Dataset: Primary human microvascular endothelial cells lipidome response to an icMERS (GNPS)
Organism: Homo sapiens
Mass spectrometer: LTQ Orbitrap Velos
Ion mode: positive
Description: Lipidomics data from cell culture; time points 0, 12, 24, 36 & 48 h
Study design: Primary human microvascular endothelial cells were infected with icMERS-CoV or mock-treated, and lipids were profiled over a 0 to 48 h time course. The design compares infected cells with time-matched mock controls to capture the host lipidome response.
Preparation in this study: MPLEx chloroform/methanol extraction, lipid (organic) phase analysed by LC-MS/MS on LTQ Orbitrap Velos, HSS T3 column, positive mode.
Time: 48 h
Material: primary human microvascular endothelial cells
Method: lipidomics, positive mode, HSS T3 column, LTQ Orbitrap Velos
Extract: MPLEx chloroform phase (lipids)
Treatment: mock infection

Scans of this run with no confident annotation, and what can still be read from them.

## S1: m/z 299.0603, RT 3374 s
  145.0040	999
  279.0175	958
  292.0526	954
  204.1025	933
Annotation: Best ion formula, uncertain: C13H16ClN2O2S+.

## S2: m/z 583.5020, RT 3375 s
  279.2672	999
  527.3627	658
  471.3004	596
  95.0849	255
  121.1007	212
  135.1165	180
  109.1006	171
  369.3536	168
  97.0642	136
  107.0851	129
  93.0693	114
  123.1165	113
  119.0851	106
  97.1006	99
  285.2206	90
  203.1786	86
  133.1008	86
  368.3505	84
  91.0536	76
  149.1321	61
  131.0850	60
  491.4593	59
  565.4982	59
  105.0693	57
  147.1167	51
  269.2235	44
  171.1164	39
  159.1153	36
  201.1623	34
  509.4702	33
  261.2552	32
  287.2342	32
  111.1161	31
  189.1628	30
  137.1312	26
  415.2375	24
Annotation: Fragments with one fitting formula: 149.1321 C11H17+, 147.1167 C11H15+, 135.1165 C10H15+, 133.1008 C10H13+, 131.0850 C10H11+, 123.1165 C9H15+, 121.1007 C9H13+, 119.0851 C9H11+, 109.1006 C8H13+, 107.0851 C8H11+, 105.0693 C8H9+, 97.1006 C7H13+, 97.0642 C6H9O+, 95.0849 C7H11+, 93.0693 C7H9+, 91.0536 C7H7+.

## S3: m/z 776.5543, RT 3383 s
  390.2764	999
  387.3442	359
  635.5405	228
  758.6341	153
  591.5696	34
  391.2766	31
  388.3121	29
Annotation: Tentatively the lipid PE O-40:7 (C45H78NO7P, [M+H]+). Estimated probability 0.69.
Fragment ions: 387.3442 C23H47O4+; 635.5405 C39H74NO3P+•

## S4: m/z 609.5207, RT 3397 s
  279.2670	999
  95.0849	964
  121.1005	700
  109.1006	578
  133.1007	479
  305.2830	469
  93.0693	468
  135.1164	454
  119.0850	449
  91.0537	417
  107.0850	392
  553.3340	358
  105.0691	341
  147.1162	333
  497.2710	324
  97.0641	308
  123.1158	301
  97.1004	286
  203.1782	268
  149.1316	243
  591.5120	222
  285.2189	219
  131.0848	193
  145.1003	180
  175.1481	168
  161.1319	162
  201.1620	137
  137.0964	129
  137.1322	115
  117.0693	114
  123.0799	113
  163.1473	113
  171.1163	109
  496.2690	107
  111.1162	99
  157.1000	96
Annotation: Losses from the precursor: H2O to 591.5120. Tentative formulas, best first: C41H69O3+ (91% of fragment height). The first would be C41H68O3 as [M+H]+. Under C41H69O3+: fragment formulas: 591.5120 C41H67O2+, 305.2830 C21H37O+, 285.2189 C20H29O+, 279.2670 C19H35O+, 203.1782 C15H23+, 175.1481 C13H19+, 171.1163 C13H15+, 163.1473 C12H19+, 161.1319 C12H17+, 157.1000 C12H13+, 149.1316 C11H17+, 147.1162 C11H15+, 145.1003 C11H13+, 137.1322 C10H17+, 137.0964 C9H13O+, 135.1164 C10H15+, 133.1007 C10H13+, 131.0848 C10H11+, 123.1158 C9H15+, 123.0799 C8H11O+, 121.1005 C9H13+, 119.0850 C9H11+, 117.0693 C9H9+, 111.1162 C8H15+, 109.1006 C8H13+, 107.0850 C8H11+, 105.0691 C8H9+, 97.1004 C7H13+, 97.0641 C6H9O+, 95.0849 C7H11+, 93.0693 C7H9+, 91.0537 C7H7+.

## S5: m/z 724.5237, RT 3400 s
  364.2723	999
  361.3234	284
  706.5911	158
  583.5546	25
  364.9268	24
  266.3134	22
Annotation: Best ion formula, uncertain: C41H75NO7P+. A better scan would help confirm this. Estimated probability 0.71.

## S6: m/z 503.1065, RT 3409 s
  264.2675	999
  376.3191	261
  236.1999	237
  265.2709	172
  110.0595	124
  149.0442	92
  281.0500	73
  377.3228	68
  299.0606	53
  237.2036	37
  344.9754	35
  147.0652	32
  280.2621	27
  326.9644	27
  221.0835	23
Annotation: Reads as siloxane background ion. Estimated probability 0.95.

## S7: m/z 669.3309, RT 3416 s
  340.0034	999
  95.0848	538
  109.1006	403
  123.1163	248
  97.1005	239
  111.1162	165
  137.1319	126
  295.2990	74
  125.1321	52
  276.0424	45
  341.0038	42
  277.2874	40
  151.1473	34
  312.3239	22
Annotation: Fragments with one fitting formula: 137.1319 C10H17+, 125.1321 C9H17+, 123.1163 C9H15+, 111.1162 C8H15+, 109.1006 C8H13+, 97.1005 C7H13+, 95.0848 C7H11+.

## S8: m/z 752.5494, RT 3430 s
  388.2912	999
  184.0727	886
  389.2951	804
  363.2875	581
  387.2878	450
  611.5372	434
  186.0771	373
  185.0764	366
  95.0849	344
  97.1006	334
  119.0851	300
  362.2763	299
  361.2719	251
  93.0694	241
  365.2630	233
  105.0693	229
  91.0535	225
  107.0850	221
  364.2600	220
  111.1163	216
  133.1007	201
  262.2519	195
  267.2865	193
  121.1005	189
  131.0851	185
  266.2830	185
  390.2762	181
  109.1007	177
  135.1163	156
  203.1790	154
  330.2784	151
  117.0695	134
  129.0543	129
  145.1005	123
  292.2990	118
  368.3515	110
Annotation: Fragments with one fitting formula: 145.1005 C11H13+, 135.1163 C10H15+, 133.1007 C10H13+, 131.0851 C10H11+, 129.0543 C6H9O3+, 121.1005 C9H13+, 119.0851 C9H11+, 117.0695 C9H9+, 111.1163 C8H15+, 109.1007 C8H13+, 107.0850 C8H11+, 105.0693 C8H9+, 97.1006 C7H13+, 95.0849 C7H11+, 93.0694 C7H9+, 91.0535 C7H7+.

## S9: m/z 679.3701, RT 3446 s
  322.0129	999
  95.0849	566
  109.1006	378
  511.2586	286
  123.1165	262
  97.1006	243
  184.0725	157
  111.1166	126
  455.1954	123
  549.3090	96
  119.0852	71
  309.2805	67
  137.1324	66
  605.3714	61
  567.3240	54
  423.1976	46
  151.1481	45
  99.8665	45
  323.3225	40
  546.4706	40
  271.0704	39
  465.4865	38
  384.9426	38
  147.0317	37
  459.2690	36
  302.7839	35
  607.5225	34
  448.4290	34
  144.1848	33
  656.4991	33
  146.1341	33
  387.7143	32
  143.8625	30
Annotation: Fragments with one fitting formula: 137.1324 C10H17+, 123.1165 C9H15+, 119.0852 C9H11+, 111.1166 C8H15+, 109.1006 C8H13+, 97.1006 C7H13+, 95.0849 C7H11+. Tentative formulas, best first: C42H51N2O6+ (86% of fragment height).

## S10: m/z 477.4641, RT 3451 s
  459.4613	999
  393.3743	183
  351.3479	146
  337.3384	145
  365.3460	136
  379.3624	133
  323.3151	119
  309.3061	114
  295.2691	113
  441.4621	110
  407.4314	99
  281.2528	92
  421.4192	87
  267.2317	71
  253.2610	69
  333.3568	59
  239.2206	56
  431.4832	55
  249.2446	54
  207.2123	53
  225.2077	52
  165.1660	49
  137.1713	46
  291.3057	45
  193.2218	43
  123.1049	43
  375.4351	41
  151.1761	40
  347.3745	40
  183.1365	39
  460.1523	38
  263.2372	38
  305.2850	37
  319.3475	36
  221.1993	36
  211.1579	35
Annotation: Best ion formula, uncertain: C32H61O2+. Some main peaks are unassigned, so the spectrum may be mixed.

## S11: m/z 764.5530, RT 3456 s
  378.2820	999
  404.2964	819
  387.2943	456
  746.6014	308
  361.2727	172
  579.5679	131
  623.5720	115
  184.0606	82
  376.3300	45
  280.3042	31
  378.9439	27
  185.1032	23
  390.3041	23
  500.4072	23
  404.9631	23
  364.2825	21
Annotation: Composition C44H79NO7P+; not identified further.

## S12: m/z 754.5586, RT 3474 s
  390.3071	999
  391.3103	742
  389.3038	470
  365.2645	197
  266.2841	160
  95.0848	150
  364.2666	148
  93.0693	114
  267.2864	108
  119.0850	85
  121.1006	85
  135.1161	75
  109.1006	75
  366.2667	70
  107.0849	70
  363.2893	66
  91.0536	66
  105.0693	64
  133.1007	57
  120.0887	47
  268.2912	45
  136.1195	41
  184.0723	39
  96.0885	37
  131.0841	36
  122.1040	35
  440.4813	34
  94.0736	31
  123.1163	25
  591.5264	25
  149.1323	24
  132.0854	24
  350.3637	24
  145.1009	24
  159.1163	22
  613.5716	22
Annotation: Fragments with one fitting formula: 135.1161 C10H15+, 133.1007 C10H13+, 121.1006 C9H13+, 119.0850 C9H11+, 109.1006 C8H13+, 107.0849 C8H11+, 105.0693 C8H9+, 95.0848 C7H11+, 93.0693 C7H9+, 91.0536 C7H7+.

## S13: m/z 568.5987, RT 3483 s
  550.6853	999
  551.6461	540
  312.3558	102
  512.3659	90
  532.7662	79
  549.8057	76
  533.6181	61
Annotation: Composition C37H78NO2+; not identified further. A better scan would help confirm this.

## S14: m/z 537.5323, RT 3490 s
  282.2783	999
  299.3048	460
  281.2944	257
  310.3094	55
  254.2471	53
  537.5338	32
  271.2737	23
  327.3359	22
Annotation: Tentatively N-[2-(hexadecanoylamino)ethyl]hexadecanamide, CCCCCCCCCCCCCCCC(=O)NCCNC(=O)CCCCCCCCCCCCCCC or a related isomer (C34H68N2O2, [M+H]+). Class: Fatty Acyls. Estimated probability 0.57.
Candidates for C34H68N2O2 [M+H]+, with the chance of each: N-[2-(hexadecanoylamino)ethyl]hexadecanamide, CCCCCCCCCCCCCCCC(=O)NCCNC(=O)CCCCCCCCCCCCCCC 57%; CCCCCCCCCCCCCCCCCC(=O)NCCNC(=O)CCCCCCCCCCCCC (in silico) 4%; not listed 39%
Fragment ions: 254.2471 C16H32NO+; 281.2944 C18H37N2+; 282.2783 C18H36NO+; 299.3048 C18H39N2O+; 310.3094 C20H40NO+; 537.5338 C34H69N2O2+ (precursor)

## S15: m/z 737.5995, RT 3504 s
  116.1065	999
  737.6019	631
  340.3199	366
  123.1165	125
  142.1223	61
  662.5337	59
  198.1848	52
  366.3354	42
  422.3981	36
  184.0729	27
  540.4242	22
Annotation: Tentative formulas, best first: C43H81N2O7+ (97% of fragment height). Under C43H81N2O7+: fragment formulas: 662.5337 C40H72NO6+, 366.3354 C23H44NO2+, 340.3199 C21H42NO2+, 198.1848 C12H24NO+, 142.1223 C8H16NO+, 123.1165 C9H15+, 116.1065 C6H14NO+.
